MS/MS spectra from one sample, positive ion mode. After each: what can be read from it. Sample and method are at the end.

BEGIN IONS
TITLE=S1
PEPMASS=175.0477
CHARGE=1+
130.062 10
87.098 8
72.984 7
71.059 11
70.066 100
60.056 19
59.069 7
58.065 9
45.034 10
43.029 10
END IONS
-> Tentatively N1-Methyl-2-pyridone-5-carboxamide, Cn1cc(C(N)=O)ccc1=O (C7H8N2O2, [M+Na]+). Another ion of the same compound would help confirm this. Confidence 0.55.
Peak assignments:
m/z 45.034 C2H5O+
m/z 70.066 C4H8N+
m/z 71.059 C3H7N2+

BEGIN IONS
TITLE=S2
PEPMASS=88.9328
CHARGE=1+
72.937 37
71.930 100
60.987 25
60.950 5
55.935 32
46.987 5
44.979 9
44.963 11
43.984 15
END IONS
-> Reads as inorganic or metal-containing ion. Confidence 0.80.

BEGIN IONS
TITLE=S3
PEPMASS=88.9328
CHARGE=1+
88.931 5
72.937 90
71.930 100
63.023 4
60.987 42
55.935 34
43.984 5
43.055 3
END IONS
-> Reads as inorganic or metal-containing ion. Confidence 0.80.

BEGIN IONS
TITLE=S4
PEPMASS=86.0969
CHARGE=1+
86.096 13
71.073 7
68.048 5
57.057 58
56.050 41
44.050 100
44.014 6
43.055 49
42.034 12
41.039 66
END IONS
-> Likely formula C5H11N ([M+H]+, ion C5H12N+). Confidence 0.86.
Peak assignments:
m/z 41.039 C3H5+ loss of C2H7N
m/z 42.034 C2H4N+ loss of C3H8
m/z 43.055 C3H7+ loss of C2H5N
m/z 44.050 C2H6N+ loss of C3H6
m/z 56.050 C3H6N+ loss of C2H6
m/z 86.096 C5H12N+ precursor
Ranked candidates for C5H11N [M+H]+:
1-propylaziridine, CCCN1CC1 0.05
3-methylbutan-1-imine, CC(C)CC=N 0.05
pentan-2-imine, CCCC(C)=N 0.04
none of these 0.86

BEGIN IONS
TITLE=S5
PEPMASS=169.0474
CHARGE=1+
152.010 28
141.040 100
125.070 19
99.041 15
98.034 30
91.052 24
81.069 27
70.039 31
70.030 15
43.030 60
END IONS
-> Best ion formula, uncertain: C4H5N6O2+. Confidence 0.52.
Peak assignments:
m/z 98.034 C3H4N3O+ loss of CHN3O

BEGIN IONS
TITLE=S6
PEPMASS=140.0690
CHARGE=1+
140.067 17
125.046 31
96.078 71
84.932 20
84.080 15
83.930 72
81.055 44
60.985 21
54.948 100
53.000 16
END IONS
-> Best ion formula, uncertain: C5H11NNaO2+. Another ion of the same compound would help confirm this. Some main peaks are unassigned, so the spectrum may be mixed.

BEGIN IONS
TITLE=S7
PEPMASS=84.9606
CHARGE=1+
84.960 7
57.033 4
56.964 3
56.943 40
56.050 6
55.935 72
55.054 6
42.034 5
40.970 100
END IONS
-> Reads as inorganic or metal-containing ion. Confidence 0.80.

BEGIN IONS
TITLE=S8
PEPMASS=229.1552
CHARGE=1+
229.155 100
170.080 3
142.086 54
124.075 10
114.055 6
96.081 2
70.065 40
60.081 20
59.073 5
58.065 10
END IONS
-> [M]+ of C11H21N2O3, probably Tmap, CC(C(=O)N1CCCC1C(=O)[O-])[N+](C)(C)C. Class: Carboxylic acids and derivatives. Confidence 0.70.
Peak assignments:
m/z 58.065 C3H8N+
m/z 60.081 C3H10N+ protonated trimethylamine
m/z 70.065 C4H8N+ pyrrolinium (proline/pyrrolidine immonium)
m/z 114.055 C5H8NO2+
m/z 124.075 C7H10NO+
m/z 142.086 C7H12NO2+ loss of C4H9NO
m/z 170.080 C8H12NO3+ loss of C3H9N
m/z 229.155 C11H21N2O3+ precursor
Ranked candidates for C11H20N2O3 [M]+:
Tmap, CC(C(=O)N1CCCC1C(=O)[O-])[N+](C)(C)C 0.70
none of these 0.30

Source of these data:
Species: Homo sapiens
Instrument: 6545 Q-TOF LC/MS
Run details: dose: 25 uL injection
Title: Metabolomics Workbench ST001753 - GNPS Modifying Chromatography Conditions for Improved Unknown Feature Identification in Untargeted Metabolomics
Keywords: GNPS
MassIVE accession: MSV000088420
